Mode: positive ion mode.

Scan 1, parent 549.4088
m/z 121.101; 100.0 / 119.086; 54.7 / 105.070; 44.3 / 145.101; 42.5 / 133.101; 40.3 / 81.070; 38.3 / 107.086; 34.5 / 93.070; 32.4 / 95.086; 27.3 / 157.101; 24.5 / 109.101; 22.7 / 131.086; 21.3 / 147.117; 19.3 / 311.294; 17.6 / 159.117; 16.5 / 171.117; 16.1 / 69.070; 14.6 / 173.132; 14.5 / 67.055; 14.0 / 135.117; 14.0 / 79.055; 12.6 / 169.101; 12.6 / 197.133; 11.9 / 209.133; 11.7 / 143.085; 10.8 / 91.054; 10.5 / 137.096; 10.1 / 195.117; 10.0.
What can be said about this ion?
Small ions: 173.132 C13H17+, 171.117 C13H15+, 159.117 C12H15+, 157.101 C12H13+, 143.085 C11H11+, 131.086 C10H11+, 119.086 C9H11+, 109.101 C8H13+, 107.086 C8H11+, 105.070 C8H9+, 95.086 C7H11+, 93.070 C7H9+, 91.054 C7H7+, 81.070 C6H9+, 79.055 C6H7+, 69.070 C5H9+, 67.055 C5H7+. RT 9.2 min.

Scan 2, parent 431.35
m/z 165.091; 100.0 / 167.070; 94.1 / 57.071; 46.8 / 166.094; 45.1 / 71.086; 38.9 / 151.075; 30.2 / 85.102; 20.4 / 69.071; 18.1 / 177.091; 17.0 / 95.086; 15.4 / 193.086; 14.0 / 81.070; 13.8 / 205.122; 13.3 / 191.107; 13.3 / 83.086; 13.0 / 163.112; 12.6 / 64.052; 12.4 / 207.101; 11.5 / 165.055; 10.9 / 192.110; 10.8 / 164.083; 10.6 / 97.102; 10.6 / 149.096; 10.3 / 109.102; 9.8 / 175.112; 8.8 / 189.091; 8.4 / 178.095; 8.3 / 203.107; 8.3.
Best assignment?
Small ions: 163.112 C11H15O+, 149.096 C10H13O+, 109.102 C8H13+, 97.102 C7H13+, 95.086 C7H11+, 85.102 C6H13+, 83.086 C6H11+, 81.070 C6H9+, 71.086 C5H11+. RT 9.2 min.

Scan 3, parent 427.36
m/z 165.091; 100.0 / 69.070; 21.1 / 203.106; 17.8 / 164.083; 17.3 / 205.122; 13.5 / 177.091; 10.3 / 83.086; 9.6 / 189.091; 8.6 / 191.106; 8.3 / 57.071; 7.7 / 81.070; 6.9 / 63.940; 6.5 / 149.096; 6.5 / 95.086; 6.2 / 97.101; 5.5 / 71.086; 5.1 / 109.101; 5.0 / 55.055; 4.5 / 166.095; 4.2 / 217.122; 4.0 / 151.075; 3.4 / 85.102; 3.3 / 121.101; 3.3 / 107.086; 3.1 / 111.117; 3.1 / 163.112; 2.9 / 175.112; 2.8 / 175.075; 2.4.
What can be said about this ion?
Small ions: 149.096 C10H13O+, 109.101 C8H13+, 97.101 C7H13+, 95.086 C7H11+, 83.086 C6H11+, 81.070 C6H9+, 69.070 C5H9+. RT 9.2 min.

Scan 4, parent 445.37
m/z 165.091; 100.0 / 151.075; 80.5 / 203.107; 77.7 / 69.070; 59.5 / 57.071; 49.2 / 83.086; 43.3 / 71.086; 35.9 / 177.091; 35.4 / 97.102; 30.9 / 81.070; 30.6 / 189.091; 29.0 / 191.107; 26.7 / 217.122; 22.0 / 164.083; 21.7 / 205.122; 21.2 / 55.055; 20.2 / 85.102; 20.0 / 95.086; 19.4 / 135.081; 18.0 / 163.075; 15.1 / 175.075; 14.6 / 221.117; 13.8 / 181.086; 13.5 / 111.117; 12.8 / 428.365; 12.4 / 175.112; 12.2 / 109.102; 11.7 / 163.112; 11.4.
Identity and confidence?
Small ions: 163.112 C11H15O+, 135.081 C9H11O+, 111.117 C8H15+, 109.102 C8H13+, 97.102 C7H13+, 95.086 C7H11+, 85.102 C6H13+, 83.086 C6H11+, 81.070 C6H9+, 71.086 C5H11+, 69.070 C5H9+. RT 9.2 min.

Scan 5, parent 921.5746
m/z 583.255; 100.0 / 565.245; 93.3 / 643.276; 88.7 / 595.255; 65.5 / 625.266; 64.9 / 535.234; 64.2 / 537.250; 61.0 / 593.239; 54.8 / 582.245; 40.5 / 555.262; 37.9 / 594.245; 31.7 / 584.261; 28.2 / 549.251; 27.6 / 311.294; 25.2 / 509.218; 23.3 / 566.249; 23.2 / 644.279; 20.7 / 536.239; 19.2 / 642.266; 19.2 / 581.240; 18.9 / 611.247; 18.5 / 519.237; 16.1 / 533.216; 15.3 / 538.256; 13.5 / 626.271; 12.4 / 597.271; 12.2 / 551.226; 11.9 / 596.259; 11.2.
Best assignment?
No confident match or formula. RT 9.2 min.

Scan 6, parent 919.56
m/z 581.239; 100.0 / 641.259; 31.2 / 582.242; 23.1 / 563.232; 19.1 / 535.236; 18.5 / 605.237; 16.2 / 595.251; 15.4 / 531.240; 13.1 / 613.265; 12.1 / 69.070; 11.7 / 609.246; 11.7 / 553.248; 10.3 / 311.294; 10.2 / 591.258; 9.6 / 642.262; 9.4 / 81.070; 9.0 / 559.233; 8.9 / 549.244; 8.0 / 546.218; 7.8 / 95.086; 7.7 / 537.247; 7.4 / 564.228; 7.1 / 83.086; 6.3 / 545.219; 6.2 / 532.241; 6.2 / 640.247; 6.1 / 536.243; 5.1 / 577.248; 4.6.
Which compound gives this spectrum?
Small ions: 95.086 C7H11+, 83.086 C6H11+, 81.070 C6H9+, 69.070 C5H9+. RT 9.2 min.

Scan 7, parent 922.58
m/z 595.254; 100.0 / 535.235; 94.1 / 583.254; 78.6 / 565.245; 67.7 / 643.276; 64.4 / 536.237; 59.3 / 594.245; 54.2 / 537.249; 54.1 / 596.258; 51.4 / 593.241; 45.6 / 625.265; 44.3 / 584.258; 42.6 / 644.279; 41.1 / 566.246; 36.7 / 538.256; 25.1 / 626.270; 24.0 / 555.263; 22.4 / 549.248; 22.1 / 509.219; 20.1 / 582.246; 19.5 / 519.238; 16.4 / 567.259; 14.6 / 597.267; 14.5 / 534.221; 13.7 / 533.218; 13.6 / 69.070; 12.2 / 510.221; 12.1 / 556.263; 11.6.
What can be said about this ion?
Best ion formula, uncertain: C55H77N4O8+. The selected precursor is its M+1 isotope peak. (p = 0.69). RT 9.2 min.

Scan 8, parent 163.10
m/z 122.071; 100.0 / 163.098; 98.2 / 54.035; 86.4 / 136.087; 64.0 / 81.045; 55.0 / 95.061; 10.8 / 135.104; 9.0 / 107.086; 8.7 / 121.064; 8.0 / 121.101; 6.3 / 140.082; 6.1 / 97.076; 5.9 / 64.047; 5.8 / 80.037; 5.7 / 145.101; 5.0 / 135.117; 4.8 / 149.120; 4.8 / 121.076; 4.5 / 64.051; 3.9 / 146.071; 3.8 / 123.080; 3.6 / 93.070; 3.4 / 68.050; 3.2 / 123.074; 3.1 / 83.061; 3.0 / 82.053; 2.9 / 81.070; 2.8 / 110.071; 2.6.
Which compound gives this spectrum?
Small ions: 107.086 C8H11+, 95.061 C5H7N2+, 81.045 C4H5N2+. RT 9.2 min.

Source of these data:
Species: Euphorbiaceae
Instrument: Q-Exactive Plus
Preparation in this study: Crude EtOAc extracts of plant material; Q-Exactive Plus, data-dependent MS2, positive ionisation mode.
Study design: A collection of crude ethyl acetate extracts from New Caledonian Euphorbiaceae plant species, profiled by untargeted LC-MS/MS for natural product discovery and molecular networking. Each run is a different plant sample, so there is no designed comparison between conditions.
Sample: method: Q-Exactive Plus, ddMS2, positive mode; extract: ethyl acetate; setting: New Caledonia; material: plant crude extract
Dataset: New Caledonian Euphorbiaceae part1
MassIVE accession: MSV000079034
